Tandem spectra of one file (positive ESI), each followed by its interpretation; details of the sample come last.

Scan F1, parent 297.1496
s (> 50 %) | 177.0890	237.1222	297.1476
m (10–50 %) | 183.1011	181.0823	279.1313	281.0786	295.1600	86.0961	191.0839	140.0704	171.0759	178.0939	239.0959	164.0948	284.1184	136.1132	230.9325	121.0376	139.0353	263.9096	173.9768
Fragments with one fitting formula: 136.1132 C9H14N+, 86.0961 C5H12N+. It comes off at 103 s.

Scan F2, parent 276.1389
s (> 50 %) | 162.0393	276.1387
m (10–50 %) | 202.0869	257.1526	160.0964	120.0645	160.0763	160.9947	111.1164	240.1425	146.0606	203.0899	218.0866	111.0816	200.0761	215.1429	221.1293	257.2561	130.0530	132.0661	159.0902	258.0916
Fragments with one fitting formula: 120.0645 C4H10NO3+, 111.1164 C8H15+. It comes off at 117 s.

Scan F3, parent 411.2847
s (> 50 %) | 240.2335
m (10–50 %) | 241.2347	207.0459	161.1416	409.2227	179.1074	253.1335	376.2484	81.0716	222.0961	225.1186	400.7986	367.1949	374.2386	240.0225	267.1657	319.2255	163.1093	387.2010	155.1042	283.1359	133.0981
Neutral losses: H2O + NH3 to 376.2484. Fragments with one fitting formula: 161.1416 C6H17N4O+, 81.0716 C6H9+. It comes off at 282 s.

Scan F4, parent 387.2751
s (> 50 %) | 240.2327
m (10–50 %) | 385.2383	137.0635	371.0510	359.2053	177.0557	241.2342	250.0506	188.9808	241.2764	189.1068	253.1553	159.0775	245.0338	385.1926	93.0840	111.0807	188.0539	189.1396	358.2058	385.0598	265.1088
Best ion formula, uncertain: C19H40NaO6+. This ion alone may not settle the call. Some main peaks are unassigned, so the spectrum may be mixed. It comes off at 312 s.

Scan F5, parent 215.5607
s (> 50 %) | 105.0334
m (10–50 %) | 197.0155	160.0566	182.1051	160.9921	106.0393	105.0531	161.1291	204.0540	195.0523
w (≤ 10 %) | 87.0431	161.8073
Unknown. It comes off at 323 s.

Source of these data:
Source: Homo sapiens
Acquired on: maXis
Material: skin swab, chest
Method: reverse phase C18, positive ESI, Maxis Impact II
Time: Week 4
Clinical group: healthy
Project: Lululemon clothes study
